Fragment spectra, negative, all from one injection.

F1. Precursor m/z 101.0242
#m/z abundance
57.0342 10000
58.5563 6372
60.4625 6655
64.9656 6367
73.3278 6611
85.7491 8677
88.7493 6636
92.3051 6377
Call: Composition C4H5O3-; not identified further. This scan alone may not settle the call. Some main peaks are unassigned, so the spectrum may be mixed. Retention 1031 s. CE 35.

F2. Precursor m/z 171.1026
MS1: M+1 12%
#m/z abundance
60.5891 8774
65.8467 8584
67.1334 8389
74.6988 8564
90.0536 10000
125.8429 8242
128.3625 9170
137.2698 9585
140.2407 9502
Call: Ion formula probably C9H15O3-. This scan alone may not settle the call. Some main peaks are unassigned, so the spectrum may be mixed. Retention 1029 s. CE 35.

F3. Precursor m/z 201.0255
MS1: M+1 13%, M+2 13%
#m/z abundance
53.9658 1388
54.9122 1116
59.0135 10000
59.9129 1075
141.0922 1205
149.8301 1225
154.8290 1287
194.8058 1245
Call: Likely inorganic or metal-containing ion. Retention 1033 s. CE 35.

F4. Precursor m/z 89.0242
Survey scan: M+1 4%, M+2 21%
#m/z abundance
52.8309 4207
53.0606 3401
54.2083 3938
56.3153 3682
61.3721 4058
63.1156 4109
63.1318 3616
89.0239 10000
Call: Composition C3H5O3-; not identified further. Possibly formed in the source. Some main peaks are unassigned, so the spectrum may be mixed. Retention 1031 s. CE 35.

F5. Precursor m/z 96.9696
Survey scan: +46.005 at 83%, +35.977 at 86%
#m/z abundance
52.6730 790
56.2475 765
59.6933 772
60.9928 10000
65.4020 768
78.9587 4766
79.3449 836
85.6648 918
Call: Composition CH2ClO3-; not identified further. This scan alone may not settle the call. Retention 1030 s. CE 35.
Assigned peaks: 60.9928 = CHO3- (loss of HCl); 78.9587 = CClO2- (loss of H2O)

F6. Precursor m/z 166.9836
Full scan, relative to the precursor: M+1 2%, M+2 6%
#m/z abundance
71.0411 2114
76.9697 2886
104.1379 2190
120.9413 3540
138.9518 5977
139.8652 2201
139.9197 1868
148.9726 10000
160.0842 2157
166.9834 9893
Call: Likely inorganic or metal-containing ion. Retention 1031 s. CE 35.

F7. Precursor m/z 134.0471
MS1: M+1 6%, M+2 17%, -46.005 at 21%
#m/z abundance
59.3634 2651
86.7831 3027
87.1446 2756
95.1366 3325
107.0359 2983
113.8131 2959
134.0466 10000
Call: Composition C5H4N5-; not identified further. This scan alone may not settle the call. Some main peaks are unassigned, so the spectrum may be mixed. Retention 1034 s. CE 35.

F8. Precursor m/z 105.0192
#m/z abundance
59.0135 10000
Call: Composition C3H5O4-; not identified further. Retention 1032 s. CE 35.
Assigned peaks: 59.0135 = C2H3O2- (loss of CH2O2)

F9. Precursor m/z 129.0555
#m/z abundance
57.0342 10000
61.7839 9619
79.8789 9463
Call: Composition C6H9O3-; not identified further. This scan alone may not settle the call. Some main peaks are unassigned, so the spectrum may be mixed. Retention 1033 s. CE 35.

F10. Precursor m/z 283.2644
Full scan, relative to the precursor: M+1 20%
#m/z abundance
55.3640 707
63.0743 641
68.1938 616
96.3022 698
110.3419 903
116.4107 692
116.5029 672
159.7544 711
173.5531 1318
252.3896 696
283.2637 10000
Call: Ion formula probably C18H35O2-. This scan alone may not settle the call. Retention 1033 s. CE 35.

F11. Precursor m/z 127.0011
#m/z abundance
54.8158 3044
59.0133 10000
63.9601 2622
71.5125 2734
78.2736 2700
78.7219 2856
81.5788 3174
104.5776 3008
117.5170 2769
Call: Ion formula probably C3H4NaO4-. This ion alone may not settle the call. Some main peaks are unassigned, so the spectrum may be mixed. Retention 1030 s. CE 35.

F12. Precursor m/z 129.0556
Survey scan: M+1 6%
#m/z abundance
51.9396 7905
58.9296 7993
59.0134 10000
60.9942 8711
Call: Composition C6H9O3-; not identified further. Retention 1028 s. CE 35.

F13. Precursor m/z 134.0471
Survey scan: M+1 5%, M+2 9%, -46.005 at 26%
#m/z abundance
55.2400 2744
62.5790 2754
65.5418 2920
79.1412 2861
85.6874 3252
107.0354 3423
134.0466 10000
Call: Composition C5H4N5-; not identified further. This scan alone may not settle the call. Some main peaks are unassigned, so the spectrum may be mixed. Retention 1029 s. CE 35.

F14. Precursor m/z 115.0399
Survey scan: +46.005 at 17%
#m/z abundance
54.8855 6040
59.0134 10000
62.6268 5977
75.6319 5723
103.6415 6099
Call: Composition C5H7O3-; not identified further. This scan alone may not settle the call. Some main peaks are unassigned, so the spectrum may be mixed. Retention 1033 s. CE 35.

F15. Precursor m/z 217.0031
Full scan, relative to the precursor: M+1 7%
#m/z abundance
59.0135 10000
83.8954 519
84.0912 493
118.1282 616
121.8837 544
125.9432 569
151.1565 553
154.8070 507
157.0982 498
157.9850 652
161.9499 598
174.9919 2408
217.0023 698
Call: Mass differences fit C2H2O to 174.9919. Tentative formulas, best first: C4H11O6P2-, score 0.13. Retention 1031 s. CE 35.

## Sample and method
Sample origin: Vibrio cholerae
Acquired on: Thermo Fusion Orbitrap
Run details: method: hilic neg; strain: N16961 background; material: bacterial cells
Dataset: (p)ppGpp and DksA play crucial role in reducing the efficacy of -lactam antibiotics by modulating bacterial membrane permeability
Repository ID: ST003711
